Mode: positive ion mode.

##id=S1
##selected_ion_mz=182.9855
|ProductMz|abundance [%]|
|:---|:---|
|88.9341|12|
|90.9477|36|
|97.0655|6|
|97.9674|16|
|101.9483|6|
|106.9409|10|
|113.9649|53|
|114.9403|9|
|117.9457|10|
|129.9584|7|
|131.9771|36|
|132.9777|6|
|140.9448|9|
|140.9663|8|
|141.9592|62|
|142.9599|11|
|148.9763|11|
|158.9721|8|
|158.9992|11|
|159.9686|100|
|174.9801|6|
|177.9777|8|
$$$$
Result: Reads as inorganic or metal-containing ion. A better scan would help confirm this. Retention 755 s.

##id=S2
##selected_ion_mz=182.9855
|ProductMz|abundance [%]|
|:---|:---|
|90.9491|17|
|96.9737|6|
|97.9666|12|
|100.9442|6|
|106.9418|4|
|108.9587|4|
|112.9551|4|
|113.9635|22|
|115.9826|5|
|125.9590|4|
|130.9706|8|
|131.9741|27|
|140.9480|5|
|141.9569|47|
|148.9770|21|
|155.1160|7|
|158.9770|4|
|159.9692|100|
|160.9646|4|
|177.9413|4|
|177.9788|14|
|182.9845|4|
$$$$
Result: Reads as inorganic or metal-containing ion. Retention 755 s.

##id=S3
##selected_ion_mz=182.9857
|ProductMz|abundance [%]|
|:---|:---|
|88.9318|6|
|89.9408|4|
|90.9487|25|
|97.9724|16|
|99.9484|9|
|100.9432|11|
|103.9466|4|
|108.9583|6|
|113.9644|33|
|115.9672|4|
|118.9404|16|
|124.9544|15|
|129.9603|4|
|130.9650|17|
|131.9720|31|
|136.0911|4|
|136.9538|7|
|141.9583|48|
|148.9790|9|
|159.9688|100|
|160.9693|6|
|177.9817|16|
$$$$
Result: Reads as inorganic or metal-containing ion. Retention 756 s.

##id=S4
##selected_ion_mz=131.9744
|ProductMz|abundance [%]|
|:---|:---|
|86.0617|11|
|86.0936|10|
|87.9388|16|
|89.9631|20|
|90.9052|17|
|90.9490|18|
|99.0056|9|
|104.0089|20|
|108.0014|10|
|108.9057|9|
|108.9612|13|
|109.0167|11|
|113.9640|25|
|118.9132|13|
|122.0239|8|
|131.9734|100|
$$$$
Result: Reads as inorganic or metal-containing ion. A better scan would help confirm this. Retention 757 s.

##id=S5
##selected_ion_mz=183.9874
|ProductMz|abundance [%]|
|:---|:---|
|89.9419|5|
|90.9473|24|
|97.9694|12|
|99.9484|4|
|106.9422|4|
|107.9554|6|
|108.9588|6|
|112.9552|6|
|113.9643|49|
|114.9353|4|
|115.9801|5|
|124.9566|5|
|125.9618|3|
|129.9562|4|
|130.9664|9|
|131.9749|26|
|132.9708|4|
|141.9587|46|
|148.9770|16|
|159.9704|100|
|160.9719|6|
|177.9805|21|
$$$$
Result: Reads as inorganic or metal-containing ion. Retention 757 s.

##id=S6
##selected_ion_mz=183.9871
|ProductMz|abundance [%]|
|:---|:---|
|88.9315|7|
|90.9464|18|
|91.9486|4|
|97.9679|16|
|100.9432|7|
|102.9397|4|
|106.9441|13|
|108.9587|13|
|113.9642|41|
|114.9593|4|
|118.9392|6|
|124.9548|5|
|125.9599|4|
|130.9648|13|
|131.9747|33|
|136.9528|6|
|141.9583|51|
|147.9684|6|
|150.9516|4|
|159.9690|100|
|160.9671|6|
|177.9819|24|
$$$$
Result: Reads as inorganic or metal-containing ion. Retention 758 s.

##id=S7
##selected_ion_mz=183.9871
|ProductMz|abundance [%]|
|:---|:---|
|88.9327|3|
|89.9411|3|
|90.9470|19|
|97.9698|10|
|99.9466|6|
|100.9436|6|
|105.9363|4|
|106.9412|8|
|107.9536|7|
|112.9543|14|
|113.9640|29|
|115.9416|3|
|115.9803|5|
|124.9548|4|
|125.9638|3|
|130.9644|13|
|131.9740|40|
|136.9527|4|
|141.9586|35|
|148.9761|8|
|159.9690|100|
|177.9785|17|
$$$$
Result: Reads as inorganic or metal-containing ion. Retention 760 s.

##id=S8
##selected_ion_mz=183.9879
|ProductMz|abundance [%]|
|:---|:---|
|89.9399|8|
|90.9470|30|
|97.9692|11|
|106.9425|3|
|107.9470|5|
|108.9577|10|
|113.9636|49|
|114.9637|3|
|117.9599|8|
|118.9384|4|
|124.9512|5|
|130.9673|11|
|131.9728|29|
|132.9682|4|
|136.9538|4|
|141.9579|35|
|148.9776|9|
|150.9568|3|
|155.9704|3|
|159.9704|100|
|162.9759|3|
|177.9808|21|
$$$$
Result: Reads as inorganic or metal-containing ion. Retention 761 s.

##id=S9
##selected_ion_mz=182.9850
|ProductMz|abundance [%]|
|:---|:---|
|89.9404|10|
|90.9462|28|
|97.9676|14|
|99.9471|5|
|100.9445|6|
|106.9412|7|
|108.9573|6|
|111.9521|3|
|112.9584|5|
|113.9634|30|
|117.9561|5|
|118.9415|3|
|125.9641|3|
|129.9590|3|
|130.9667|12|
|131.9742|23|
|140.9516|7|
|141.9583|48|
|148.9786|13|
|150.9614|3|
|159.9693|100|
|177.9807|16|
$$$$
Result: Reads as inorganic or metal-containing ion. Retention 761 s.

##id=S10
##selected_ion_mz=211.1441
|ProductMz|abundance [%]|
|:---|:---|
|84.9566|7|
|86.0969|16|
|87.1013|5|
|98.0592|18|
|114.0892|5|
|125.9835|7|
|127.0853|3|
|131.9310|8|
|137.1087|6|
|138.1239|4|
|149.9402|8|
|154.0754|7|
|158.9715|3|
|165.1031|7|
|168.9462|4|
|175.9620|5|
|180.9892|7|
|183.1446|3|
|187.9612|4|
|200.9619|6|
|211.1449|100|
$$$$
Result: Tentatively Cyclo(proline-leucine), CC(C)CC1NC(=O)C2CCCN2C1=O or a related isomer (C11H18N2O2, [M+H]+). Retention 762 s.

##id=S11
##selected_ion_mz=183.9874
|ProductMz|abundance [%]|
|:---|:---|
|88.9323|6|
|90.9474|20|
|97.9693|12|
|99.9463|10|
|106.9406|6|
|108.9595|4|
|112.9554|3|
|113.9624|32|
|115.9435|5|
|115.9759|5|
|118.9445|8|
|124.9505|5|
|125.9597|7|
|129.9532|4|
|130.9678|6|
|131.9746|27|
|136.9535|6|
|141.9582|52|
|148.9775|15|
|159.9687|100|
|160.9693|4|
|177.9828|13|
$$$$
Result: Reads as inorganic or metal-containing ion. Retention 762 s.

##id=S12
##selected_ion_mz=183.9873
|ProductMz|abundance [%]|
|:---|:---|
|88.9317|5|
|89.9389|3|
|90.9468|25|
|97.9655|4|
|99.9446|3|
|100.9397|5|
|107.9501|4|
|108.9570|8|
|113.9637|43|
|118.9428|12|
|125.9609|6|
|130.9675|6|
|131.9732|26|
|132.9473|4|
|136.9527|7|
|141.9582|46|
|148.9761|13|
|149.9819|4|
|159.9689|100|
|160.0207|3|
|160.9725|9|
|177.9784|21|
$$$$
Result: Reads as inorganic or metal-containing ion. Retention 763 s.

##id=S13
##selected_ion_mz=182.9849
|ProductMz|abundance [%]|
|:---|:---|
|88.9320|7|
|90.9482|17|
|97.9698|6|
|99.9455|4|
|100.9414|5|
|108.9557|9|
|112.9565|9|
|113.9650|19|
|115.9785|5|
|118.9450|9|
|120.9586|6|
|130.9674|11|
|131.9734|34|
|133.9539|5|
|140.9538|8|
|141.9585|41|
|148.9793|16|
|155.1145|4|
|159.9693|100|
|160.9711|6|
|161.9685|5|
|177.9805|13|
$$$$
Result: Reads as inorganic or metal-containing ion. Retention 764 s.

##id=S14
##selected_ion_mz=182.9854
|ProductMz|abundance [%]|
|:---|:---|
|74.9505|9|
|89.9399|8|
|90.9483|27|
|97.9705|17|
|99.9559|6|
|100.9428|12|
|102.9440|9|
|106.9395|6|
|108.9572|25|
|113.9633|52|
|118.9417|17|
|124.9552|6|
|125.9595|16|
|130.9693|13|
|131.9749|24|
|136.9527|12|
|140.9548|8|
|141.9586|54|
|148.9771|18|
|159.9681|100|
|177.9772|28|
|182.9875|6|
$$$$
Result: Reads as inorganic or metal-containing ion. A better scan would help confirm this. Retention 764 s.

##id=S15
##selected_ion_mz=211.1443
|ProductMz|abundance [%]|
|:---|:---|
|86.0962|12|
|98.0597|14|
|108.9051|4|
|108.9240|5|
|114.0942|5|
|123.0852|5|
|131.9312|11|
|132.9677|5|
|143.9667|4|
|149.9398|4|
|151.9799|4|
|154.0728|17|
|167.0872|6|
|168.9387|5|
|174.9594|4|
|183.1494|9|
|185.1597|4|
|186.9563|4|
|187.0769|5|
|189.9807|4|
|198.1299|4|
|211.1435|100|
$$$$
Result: Tentatively Cyclo(proline-leucine), CC(C)CC1NC(=O)C2CCCN2C1=O or a related isomer (C11H18N2O2, [M+H]+). Retention 765 s.

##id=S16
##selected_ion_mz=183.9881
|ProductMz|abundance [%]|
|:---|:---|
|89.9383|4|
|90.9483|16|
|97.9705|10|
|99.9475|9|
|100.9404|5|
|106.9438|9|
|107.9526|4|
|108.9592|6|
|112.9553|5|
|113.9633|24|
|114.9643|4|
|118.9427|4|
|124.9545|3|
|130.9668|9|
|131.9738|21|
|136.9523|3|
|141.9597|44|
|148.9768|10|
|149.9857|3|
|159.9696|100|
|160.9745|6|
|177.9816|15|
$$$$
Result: Reads as inorganic or metal-containing ion. Retention 767 s.

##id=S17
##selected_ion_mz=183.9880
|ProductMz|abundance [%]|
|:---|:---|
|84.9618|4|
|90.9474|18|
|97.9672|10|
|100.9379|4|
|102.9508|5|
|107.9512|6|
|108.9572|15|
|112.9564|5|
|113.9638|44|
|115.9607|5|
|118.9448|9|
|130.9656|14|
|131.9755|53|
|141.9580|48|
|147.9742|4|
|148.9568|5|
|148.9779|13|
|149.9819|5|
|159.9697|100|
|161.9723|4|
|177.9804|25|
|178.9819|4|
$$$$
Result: Reads as inorganic or metal-containing ion. Retention 768 s.

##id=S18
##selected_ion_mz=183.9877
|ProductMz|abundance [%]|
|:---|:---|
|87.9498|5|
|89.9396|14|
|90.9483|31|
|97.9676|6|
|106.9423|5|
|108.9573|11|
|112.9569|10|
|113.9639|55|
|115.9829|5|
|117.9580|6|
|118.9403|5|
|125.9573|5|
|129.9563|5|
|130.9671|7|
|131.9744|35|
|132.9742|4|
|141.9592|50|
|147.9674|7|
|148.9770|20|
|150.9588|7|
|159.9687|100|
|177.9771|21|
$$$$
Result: Reads as inorganic or metal-containing ion. Retention 769 s.

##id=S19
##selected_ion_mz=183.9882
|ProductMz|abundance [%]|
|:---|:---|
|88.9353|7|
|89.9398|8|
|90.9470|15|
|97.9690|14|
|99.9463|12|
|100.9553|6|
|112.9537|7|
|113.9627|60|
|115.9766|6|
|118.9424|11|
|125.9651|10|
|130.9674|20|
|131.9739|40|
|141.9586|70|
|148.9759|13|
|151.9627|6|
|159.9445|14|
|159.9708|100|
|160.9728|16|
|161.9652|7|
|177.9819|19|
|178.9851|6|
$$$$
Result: Reads as inorganic or metal-containing ion. Retention 770 s.

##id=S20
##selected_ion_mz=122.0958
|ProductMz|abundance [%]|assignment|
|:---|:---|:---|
|88.9563|10||
|94.9062|5||
|97.0294|6||
|98.0082|7||
|100.9418|8||
|103.0488|6||
|105.0696|100|C8H9+ loss of NH3|
|106.9420|5||
|113.9618|15||
|116.9588|6||
|117.9600|8||
$$$$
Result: Composition C8H12N+; not identified further. A better scan would help confirm this. Retention 771 s.

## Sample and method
Source given for the study: Escherichia coli
MS platform: maXis 4G
Sample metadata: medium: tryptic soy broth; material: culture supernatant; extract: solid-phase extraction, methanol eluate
Title: AMG Bloom Attack
MassIVE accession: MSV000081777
